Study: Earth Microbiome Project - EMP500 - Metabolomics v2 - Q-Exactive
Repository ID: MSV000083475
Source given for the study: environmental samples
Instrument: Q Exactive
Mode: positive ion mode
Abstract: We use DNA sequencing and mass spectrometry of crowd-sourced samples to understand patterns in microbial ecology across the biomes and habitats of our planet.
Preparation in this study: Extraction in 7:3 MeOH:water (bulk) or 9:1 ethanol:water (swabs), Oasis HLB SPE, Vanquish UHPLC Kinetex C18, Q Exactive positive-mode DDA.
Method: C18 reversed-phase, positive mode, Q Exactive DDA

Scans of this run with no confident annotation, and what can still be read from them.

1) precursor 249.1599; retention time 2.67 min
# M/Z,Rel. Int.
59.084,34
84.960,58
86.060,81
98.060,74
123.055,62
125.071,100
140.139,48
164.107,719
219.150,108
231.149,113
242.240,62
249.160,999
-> Neutral losses: H2O to 231.149, CH2O to 219.150. Fragment formulas: 231.149 C14H19N2O+, 164.107 C10H14NO+. C14H21N2O2+; most likely C14H20N2O2 as [M+H]+. No structure assigned. Estimated probability 0.79.

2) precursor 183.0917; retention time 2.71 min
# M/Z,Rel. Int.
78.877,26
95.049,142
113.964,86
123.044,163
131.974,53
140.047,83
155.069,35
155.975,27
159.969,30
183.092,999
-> Ion formula probably C12H11N2+. Another ion of the same compound would help confirm this.

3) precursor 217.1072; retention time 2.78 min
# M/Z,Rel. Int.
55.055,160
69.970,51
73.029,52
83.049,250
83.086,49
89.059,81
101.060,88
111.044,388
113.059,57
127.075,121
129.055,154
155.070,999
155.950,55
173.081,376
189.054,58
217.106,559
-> Neutral losses: C6H10O5 to 55.055. [M+H]+ of C10H16O5; best candidate, uncertain: Lactone G (AA-DEG), O=C1CCCCC(=O)OCCOCCO1. Estimated probability 0.61.
Chance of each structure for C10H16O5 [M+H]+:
  0.61 Lactone G (AA-DEG), O=C1CCCCC(=O)OCCOCCO1
  0.39 not listed

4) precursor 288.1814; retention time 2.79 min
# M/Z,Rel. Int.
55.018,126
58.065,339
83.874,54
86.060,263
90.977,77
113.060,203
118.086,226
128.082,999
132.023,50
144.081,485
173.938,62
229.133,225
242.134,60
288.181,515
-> Assigned ions: 144.081 C10H10N+, 128.082 C5H10N3O+, 86.060 C4H8NO+, 58.065 C3H8N+. Ion formula probably C15H22N5O+. Estimated probability 0.69.
Chance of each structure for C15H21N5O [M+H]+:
  0.11 N=C(N)NCCCC(=O)NCCc1c[nH]c2ccccc12 (in silico)
  0.89 not listed

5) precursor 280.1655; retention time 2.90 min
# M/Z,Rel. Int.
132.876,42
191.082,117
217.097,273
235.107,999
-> Neutral losses: C2H7N to 235.107. Ion formula probably C14H22N3O3+. Estimated probability 0.60.

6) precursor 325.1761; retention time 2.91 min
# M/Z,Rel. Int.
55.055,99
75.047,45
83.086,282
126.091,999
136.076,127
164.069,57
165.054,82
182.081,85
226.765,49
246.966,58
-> Ion formula probably C16H25N2O5+. Estimated probability 0.58.

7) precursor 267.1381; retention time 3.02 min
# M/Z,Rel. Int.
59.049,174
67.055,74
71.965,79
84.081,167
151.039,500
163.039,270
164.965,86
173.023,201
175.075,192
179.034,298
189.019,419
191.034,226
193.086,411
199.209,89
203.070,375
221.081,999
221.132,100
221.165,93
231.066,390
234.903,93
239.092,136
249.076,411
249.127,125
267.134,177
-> Neutral losses: H2O to 249.127, CH2O2 to 221.132. Low-mass fragments fit 84.081 C5H10N+, 67.055 C5H7+, 59.049 C3H7O+.

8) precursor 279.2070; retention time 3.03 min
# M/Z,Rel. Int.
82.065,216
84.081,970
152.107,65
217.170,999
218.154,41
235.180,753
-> Ion formula probably C16H27N2O2+. This scan alone may not settle the call. Estimated probability 0.67.

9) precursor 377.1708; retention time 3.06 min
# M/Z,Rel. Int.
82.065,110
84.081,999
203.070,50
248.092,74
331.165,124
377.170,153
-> Neutral losses: CH2O2 to 331.165. Formula candidates: C19H25N2O6+ 0.88. The first would be C19H24N2O6 as [M+H]+. Under C19H25N2O6+: main product ions: 331.165 C18H23N2O4+, 248.092 C13H14NO4+, 84.081 C5H10N+, 82.065 C5H8N+.

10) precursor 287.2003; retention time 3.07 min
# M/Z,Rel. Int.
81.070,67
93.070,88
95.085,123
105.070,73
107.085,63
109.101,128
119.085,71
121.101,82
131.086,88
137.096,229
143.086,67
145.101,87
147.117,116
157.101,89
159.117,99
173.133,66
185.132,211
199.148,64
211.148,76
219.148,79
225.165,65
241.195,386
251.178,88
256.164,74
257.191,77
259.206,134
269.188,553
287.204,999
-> Neutral losses: CO to 259.206, CH2O to 257.191, CH2O2 to 241.195. Low-mass fragments fit 159.117 C12H15+, 147.117 C11H15+, 137.096 C9H13O+, 109.101 C8H13+, 95.085 C7H11+.

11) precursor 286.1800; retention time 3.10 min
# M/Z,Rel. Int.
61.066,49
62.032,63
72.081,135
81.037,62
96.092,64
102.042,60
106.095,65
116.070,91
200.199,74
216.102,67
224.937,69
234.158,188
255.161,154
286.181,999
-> Ion formula C18H24NO2+; adduct and structure open. This scan alone may not settle the call.

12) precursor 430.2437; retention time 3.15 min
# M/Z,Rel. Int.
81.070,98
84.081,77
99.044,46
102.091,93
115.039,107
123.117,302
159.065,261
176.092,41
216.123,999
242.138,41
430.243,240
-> [M+H]+ of C21H35NO8, probably COC(=O)CCC(=O)OCCN1C(C)(C)CC(OC(=O)CCC(=O)OC)CC1(C)C. Likely class: Carboxylic acids and derivatives. Estimated probability 0.78.
Chance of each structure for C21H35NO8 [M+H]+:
  0.78 COC(=O)CCC(=O)OCCN1C(C)(C)CC(OC(=O)CCC(=O)OC)CC1(C)C
  0.22 not listed

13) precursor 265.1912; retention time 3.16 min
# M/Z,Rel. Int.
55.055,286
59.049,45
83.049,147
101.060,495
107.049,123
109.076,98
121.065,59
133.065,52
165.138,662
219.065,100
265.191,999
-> Fragment formulas: 165.138 C10H17N2+, 101.060 C5H9O2+. Ion formula probably C15H25N2O2+. Estimated probability 0.63.

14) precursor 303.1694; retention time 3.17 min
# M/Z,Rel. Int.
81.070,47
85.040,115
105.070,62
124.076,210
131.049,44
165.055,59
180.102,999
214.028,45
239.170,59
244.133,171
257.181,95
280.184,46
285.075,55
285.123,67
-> Ion formula probably C17H23N2O3+. This scan alone may not settle the call. Estimated probability 0.78.

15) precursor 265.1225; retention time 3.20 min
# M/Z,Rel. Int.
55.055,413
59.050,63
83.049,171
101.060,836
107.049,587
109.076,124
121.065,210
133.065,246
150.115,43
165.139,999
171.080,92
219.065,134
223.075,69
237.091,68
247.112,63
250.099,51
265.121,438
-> Ion formula C18H17O2+; adduct and structure open. This scan alone may not settle the call. Estimated probability 0.97.
Chance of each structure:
  0.10 Oc1ccc(C2Oc3ccc(O)cc3C3CCCC32)cc1 as [M+H-H2O]+
  0.08 4-[4-(4-hydroxyphenyl)cyclohexa-1,4-dien-1-yl]phenol, Oc1ccc(C2=CCC(c3ccc(O)cc3)=CC2)cc1 as [M+H]+
  0.06 3'-methyl-2,2'-spirobi[1,3-dihydroindene]-1',5,5'-triol, CC1c2cc(O)ccc2C(O)C12Cc1ccc(O)cc1C2 as [M+H-H2O]+
  0.76 not listed

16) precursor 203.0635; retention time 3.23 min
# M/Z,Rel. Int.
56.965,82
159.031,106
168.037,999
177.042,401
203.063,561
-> Ion formula probably C11H11N2S+. This scan alone may not settle the call. Some main peaks are unassigned, so the spectrum may be mixed.

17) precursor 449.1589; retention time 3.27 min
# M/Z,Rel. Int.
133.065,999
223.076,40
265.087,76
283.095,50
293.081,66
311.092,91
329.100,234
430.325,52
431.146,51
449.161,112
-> Ion formula probably C26H25O7+. Another ion of the same compound would help confirm this. Estimated probability 0.53.

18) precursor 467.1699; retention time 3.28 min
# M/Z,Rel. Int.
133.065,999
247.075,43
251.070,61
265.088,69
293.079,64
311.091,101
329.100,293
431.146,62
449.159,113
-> Neutral losses: H2O to 449.159. Ion formula probably C26H27O8+. Another ion of the same compound would help confirm this. Estimated probability 0.60.

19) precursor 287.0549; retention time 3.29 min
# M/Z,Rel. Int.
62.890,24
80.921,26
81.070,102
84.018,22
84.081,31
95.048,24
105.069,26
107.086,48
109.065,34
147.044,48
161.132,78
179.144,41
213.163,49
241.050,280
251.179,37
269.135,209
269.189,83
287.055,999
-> Neutral losses: CH2O2 to 241.050. Low-mass fragments fit 84.081 C5H10N+, 81.070 C6H9+.
